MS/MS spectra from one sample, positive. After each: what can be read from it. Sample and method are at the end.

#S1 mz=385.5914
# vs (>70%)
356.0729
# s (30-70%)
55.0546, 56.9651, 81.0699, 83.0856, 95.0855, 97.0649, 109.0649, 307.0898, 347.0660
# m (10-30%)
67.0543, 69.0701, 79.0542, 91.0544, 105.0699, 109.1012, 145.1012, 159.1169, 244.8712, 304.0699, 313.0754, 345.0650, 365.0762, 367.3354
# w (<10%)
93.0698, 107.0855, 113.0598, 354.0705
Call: Small ions: 159.1169 C12H15+, 145.1012 C11H13+, 113.0598 C6H9O2+, 109.1012 C8H13+, 109.0649 C7H9O+, 107.0855 C8H11+, 105.0699 C8H9+, 97.0649 C6H9O+, 95.0855 C7H11+, 93.0698 C7H9+, 91.0544 C7H7+, 83.0856 C6H11+, 81.0699 C6H9+, 79.0542 C6H7+, 69.0701 C5H9+, 67.0543 C5H7+, 55.0546 C4H7+. Elutes at 361 s.

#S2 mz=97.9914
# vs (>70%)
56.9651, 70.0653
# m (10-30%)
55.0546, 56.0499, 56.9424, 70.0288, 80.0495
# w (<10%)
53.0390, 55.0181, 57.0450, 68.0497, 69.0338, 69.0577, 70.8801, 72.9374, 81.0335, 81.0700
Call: Unassigned. Elutes at 360 s.

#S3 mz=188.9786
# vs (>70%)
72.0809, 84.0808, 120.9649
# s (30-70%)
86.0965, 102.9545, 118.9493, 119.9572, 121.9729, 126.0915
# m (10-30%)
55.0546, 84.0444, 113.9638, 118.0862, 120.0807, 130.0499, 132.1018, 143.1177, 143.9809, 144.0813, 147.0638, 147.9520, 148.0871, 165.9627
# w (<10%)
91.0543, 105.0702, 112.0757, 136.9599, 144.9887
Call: Likely inorganic or metal-containing ion. A better scan would help confirm this. Confidence 0.78. Elutes at 353 s.

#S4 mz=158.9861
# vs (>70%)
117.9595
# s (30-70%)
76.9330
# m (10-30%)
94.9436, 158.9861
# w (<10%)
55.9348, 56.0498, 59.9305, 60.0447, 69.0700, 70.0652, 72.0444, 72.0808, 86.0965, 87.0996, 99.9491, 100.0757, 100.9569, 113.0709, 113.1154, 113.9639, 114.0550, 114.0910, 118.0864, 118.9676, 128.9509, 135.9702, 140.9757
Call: Likely chromium adduct ion: CrC3H6N3Na+. Confidence 0.72. Elutes at 356 s.

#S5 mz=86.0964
# vs (>70%)
86.0964 [C5H12N+ precursor]
# m (10-30%)
69.0336, 69.0700 [C5H9+ loss of NH3]
# w (<10%)
53.0027, 56.0498 [C3H6N+ loss of C2H6], 57.0576, 58.0655 [C3H8N+ loss of C2H4], 67.0544, 68.0497
Call: Likely formula C5H11N ([M+H]+, ion C5H12N+). Confidence 0.80. Elutes at 359 s.

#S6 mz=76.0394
# vs (>70%)
76.0394 [C2H6NO2+ precursor]
# m (10-30%)
58.0291 [C2H4NO+ loss of H2O], 58.0654
# w (<10%)
58.9953
Call: Likely formula C2H5NO2 ([M+H]+, ion C2H6NO2+). Class: Carboxylic acids and derivatives. Confidence 0.99. Elutes at 360 s.
Possible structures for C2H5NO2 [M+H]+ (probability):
Glycine, NCC(=O)O, p=39%
2-hydroxyacetamide, NC(=O)CO, p=3%
other, p=58%

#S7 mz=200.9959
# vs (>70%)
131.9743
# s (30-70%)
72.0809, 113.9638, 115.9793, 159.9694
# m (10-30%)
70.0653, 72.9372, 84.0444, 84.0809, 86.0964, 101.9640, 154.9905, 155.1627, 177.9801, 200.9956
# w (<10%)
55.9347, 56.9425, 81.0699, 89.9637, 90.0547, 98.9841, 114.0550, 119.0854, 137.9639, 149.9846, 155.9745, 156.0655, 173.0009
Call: Likely inorganic or metal-containing ion. A better scan would help confirm this. Confidence 0.78. Elutes at 362 s.

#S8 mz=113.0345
# vs (>70%)
113.0346 [C4H5N2O2+ precursor]
# s (30-70%)
70.0289 [C3H4NO+ loss of HNCO]
# m (10-30%)
69.0336, 96.0080 [C4H2NO2+ loss of NH3]
# w (<10%)
53.0026, 67.0544, 68.0132, 68.0496, 70.0653, 71.9402, 80.9954, 85.0761, 89.0019, 90.0008, 95.0241 [C4H3N2O+ loss of H2O], 96.0444, 98.0074, 99.0061, 101.0108
Call: Tentatively Uracil, O=c1cc[nH]c(=O)[nH]1 or a related isomer (C4H4N2O2, [M+H]+). Class: Diazines. Confidence 0.58. Elutes at 361 s.
Possible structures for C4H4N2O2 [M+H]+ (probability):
Uracil, O=c1cc[nH]c(=O)[nH]1, p=41%
other, p=59%

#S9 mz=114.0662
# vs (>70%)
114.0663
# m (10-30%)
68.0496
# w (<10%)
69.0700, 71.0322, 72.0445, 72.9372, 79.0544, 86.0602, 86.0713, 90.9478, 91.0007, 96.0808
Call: Composition C4H8N3O+; not identified further. Elutes at 351 s.

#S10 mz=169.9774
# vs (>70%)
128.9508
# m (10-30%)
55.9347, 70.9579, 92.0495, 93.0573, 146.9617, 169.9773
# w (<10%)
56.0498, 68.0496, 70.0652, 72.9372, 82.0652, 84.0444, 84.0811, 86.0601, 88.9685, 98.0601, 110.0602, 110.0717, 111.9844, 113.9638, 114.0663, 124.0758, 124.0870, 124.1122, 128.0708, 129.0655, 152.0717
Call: Likely iron adduct ion: FeC4H6N2O2+. Confidence 0.97. Elutes at 355 s.

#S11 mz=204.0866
# vs (>70%)
84.0445 [C4H6NO+], 126.0551 [C6H8NO2+ loss of C2H6O3], 138.0551 [C7H8NO2+ loss of CH6O3]
# s (30-70%)
60.0447 [C2H6NO+], 69.0337 [C4H5O+], 144.0657 [C6H10NO3+ loss of C2H4O2]
# m (10-30%)
84.0808 [C5H10N+], 86.0965 [C5H12N+], 91.0545 [C7H7+], 96.0445 [C5H6NO+], 98.0601 [C5H8NO+], 112.1121, 113.1156, 124.9907, 130.1422, 143.0018, 158.1177, 161.0123, 172.0568, 186.0769 [C8H12NO4+ loss of H2O], 204.0860 [C8H14NO5+ precursor]
# w (<10%)
56.9651, 72.0809 [C4H10N+], 81.0336 [C5H5O+], 97.0285 [C5H5O2+], 109.0283 [C6H5O2+ loss of C2H9NO3], 129.1387, 168.0657 [C8H10NO3+ loss of 2 H2O]
Call: [M+H-H2O]+ of C8H15NO6; probably N-acetylglucosamine, CC(=O)NC1C(O)OC(CO)C(O)C1O or a near isomer. Class: Organooxygen compounds. Confidence 0.73. Elutes at 362 s.
Possible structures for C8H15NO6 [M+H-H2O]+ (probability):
N-acetylglucosamine, CC(=O)NC1C(O)OC(CO)C(O)C1O, p=21%
N-Acetyl-D-Mannosamine, CC(=O)NC(C=O)C(O)C(O)C(O)CO, p=5%
other, p=74%

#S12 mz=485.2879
# vs (>70%)
313.2737 [C19H37O3+]
# m (10-30%)
57.0702 [C4H9+], 71.0856 [C5H11+], 95.0856 [C7H11+], 98.9842 [H4O4P+]
# w (<10%)
55.0546, 57.0339 [C3H5O+], 67.0545 [C5H7+], 69.0700 [C5H9+], 70.0653, 72.0811, 81.0700 [C6H9+], 83.0856 [C6H11+], 84.0807, 85.1012 [C6H13+], 86.0965, 97.1012, 109.1013 [C8H13+], 110.0712, 129.1022, 133.1019, 148.0041, 155.0104 [C3H8O5P+], 173.0211 [C3H10O6P+], 393.2390, 399.1164, 449.2640
Call: A weak lead: LPG 16:0, C22H45O9P, [M+H]+. Confidence 0.67. Elutes at 351 s.

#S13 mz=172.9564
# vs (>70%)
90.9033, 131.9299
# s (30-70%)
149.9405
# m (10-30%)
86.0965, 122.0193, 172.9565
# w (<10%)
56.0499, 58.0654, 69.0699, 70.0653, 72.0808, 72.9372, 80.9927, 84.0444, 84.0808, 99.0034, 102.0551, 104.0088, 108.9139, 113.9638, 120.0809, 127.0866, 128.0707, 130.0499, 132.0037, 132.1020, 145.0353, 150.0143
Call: Likely inorganic or metal-containing ion. Confidence 0.80. Elutes at 359 s.

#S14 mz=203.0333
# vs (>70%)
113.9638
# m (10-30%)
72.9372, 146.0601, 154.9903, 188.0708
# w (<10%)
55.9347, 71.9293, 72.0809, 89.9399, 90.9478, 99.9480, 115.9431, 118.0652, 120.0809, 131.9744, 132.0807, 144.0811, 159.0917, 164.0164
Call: Likely inorganic or metal-containing ion. Confidence 0.80. Elutes at 355 s.

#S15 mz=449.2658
# vs (>70%)
98.9843 [H4O4P+], 112.9998 [CH6O4P+], 169.0260 [C4H10O5P+]
# s (30-70%)
67.0544 [C5H7+], 81.0699 [C6H9+], 95.0856 [C7H11+], 155.0102 [C3H8O5P+], 183.0420 [C5H12O5P+], 337.2735 [C21H37O3+], 449.2641 [C22H42O7P+ precursor]
# m (10-30%)
55.0545 [C4H7+], 57.0339 [C3H5O+], 57.0702 [C4H9+], 69.0699 [C5H9+], 109.1013 [C8H13+], 136.9999 [C3H6O4P+], 313.2762
# w (<10%)
70.0652, 71.0856 [C5H11+], 79.0543 [C6H7+], 83.0855 [C6H11+], 86.0962, 93.0698 [C7H9+], 97.1011, 105.0699 [C8H9+], 133.1011, 227.9799, 263.2361 [C18H31O+]
Call: Likely formula C22H41O7P ([M+H]+, ion C22H42O7P+). Confidence 0.82. Elutes at 352 s.
Possible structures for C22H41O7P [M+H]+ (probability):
CCCCCC=CCC=CCCCCCCCC(=O)OCC(O)COP(=O)(O)OC, p=44%
CCCCCC=CCC=CCCCCCCCC(=O)OC(CO)COP(=O)(O)OC (in silico), p=5%
other, p=51%

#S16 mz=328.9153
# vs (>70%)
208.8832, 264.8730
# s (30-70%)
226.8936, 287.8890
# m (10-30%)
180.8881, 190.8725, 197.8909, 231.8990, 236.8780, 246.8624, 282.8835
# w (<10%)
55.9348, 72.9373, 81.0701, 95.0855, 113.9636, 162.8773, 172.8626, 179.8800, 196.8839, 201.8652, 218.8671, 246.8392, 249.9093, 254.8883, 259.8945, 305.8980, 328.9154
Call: Likely inorganic or metal-containing ion. Confidence 0.80. Elutes at 361 s.

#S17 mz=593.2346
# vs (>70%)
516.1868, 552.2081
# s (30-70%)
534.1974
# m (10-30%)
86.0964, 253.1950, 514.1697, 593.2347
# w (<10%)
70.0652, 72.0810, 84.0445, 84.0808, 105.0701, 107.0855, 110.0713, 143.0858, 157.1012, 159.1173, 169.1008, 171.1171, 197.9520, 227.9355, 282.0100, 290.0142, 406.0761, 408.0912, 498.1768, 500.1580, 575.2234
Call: Tentative formulas, best first: C28H37N2O12+ 0.56. If right, neutral C28H36N2O12, [M+H]+. If C28H37N2O12+: fragments: 575.2234 C28H35N2O11+, 552.2081 C26H34NO12+, 534.1974 C26H32NO11+, 516.1868 C26H30NO10+, 514.1697 C26H28NO10+, 498.1768 C26H28NO9+, 408.0912 C18H18NO10+, 406.0761 C18H16NO10+, 290.0142 C9H8NO10+, 282.0100 C7H8NO11+, 253.1950 C19H25+, 159.1173 C12H15+, 157.1012 C12H13+, 107.0855 C8H11+, 105.0701 C8H9+, 86.0964 C5H12N+, 84.0808 C5H10N+, 84.0445 C4H6NO+, 72.0810 C4H10N+, 70.0652 C4H8N+. Elutes at 353 s.

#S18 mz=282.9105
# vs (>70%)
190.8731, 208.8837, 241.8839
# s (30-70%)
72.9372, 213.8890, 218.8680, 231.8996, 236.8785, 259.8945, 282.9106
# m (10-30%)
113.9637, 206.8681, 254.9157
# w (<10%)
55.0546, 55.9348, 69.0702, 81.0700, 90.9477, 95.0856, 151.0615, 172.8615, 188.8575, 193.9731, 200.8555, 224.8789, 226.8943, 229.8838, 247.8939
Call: Likely inorganic or metal-containing ion. Confidence 0.80. Elutes at 353 s.

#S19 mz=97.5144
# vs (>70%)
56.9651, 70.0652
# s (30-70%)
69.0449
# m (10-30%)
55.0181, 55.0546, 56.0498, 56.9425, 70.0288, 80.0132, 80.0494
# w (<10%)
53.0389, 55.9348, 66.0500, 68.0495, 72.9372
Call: Unknown. Elutes at 360 s.

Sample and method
Organism or sample type: Mus musculus
MS platform: Q Exactive
Preparation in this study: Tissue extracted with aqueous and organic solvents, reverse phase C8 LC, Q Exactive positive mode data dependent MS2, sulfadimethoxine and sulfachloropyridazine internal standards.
Material: small intestine tissue
Method: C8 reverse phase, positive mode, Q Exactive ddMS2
Treatment: Trypanosoma cruzi infection
Distance from anus: 35 cm
Health: Chagas disease
Time: 89 days post infection
Setting: jejunum
Dataset: Mice GIMap Small-Intestine Positive
Accession: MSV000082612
